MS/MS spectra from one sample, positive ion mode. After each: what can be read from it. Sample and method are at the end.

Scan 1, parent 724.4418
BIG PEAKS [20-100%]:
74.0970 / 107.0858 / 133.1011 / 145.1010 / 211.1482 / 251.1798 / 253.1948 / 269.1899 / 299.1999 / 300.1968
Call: Small ions: 107.0858 C8H11+, 74.0970 C4H12N+. tR 422 s.

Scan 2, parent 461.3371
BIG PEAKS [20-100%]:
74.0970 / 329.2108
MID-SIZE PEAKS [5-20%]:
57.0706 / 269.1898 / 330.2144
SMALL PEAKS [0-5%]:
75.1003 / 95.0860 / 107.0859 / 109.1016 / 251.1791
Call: Fragment formulas: 329.2108 C21H29O3+, 74.0970 C4H12N+. Tentative composition C27H45N2O4+. Estimated probability 0.53. tR 417 s.

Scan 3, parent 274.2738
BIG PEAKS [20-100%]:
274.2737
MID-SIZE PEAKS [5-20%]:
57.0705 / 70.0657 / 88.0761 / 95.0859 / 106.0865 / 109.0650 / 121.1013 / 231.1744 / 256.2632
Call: Precursor loses H2O to 256.2632. Peaks explained: 256.2632 C16H34NO+, 95.0859 C7H11+, 57.0705 C4H9+. Composition C16H36NO2+; not identified further. tR 414 s.

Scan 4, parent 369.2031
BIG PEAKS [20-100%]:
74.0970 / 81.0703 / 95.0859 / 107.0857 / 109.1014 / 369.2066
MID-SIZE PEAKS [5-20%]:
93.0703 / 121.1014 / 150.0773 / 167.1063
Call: Main product ions: 107.0857 C8H11+, 95.0859 C7H11+, 81.0703 C6H9+. Likely formula C21H30O4 ([M+Na]+, ion C21H30NaO4+). Estimated probability 0.80. tR 427 s.

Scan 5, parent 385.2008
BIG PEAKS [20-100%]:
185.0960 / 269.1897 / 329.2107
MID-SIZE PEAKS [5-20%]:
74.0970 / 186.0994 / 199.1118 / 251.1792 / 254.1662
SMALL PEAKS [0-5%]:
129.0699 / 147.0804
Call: Likely formula C23H28O5 ([M+H]+, ion C23H29O5+). Estimated probability 0.75. tR 416 s.

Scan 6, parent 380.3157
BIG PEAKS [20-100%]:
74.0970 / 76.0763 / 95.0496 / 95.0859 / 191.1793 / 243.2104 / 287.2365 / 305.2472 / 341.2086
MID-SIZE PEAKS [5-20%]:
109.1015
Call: Tentative composition C23H42NO3+. Estimated probability 0.82. tR 415 s.

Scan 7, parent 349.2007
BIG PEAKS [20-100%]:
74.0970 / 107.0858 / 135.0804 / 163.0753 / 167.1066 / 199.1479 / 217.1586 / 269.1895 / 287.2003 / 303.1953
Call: Precursor loses CH2O2 to 303.1953, C5H8O4 to 217.1586. Peaks explained: 167.1066 C10H15O2+, 107.0858 C8H11+. Likely formula C20H28O5 ([M+H]+, ion C20H29O5+). Estimated probability 0.89. tR 424 s.

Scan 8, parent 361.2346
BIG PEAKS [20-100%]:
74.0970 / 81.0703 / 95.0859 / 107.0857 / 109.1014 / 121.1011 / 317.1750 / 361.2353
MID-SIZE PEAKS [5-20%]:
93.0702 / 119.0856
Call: Likely formula C20H34O4 ([M+Na]+, ion C20H34NaO4+). A better scan would help confirm this. Estimated probability 0.90. tR 427 s.

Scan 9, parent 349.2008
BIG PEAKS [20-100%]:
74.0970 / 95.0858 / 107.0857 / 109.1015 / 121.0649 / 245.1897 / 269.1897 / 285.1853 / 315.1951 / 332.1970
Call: Precursor loses CH2O2 + H2O to 285.1853. Main product ions: 269.1897 C19H25O+, 245.1897 C17H25O+, 95.0858 C7H11+. Likely formula C20H28O5 ([M+H]+, ion C20H29O5+). Estimated probability 0.85. tR 418 s.

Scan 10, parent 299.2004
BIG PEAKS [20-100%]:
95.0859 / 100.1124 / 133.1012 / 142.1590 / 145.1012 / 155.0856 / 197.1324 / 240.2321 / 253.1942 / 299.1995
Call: Main product ions: 197.1324 C15H17+, 155.0856 C12H11+, 95.0859 C7H11+. Composition C20H27O2+; not identified further. Estimated probability 0.99. tR 412 s.

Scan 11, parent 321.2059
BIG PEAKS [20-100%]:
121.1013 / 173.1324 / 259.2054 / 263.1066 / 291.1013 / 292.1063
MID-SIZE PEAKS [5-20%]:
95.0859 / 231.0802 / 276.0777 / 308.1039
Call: Likely formula C19H28O4 ([M+H]+, ion C19H29O4+). Estimated probability 0.82. tR 412 s.

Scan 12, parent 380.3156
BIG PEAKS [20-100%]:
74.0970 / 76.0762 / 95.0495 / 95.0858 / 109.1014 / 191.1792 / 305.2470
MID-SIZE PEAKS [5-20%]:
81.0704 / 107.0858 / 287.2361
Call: Main product ions: 191.1792 C14H23+, 74.0970 C4H12N+. Tentative composition C23H42NO3+. Estimated probability 0.82. tR 421 s.

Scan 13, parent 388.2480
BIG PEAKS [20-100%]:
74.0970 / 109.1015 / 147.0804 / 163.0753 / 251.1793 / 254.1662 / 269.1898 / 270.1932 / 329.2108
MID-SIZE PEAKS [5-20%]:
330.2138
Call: Tentative composition C23H34NO4+. Estimated probability 0.82. tR 418 s.

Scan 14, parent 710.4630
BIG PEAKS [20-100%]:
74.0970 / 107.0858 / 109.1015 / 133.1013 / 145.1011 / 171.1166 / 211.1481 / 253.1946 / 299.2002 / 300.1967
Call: Small ions: 109.1015 C8H13+, 107.0858 C8H11+. tR 420 s.

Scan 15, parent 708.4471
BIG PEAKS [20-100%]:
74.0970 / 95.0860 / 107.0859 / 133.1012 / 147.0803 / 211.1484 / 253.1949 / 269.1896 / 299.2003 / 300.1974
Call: Small ions: 107.0859 C8H11+, 95.0860 C7H11+. tR 421 s.

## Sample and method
Source given for the study: environmental samples
Instrument: Q Exactive HF
Preparation in this study: Soil extracts analysed by LC-MS/MS on a Q Exactive HF in positive mode.
Material: forest soil
Setting: forest
Method: positive mode LC-MS/MS, Q Exactive HF
Title: Tuebingen Forest Soil Meta-Metabolome
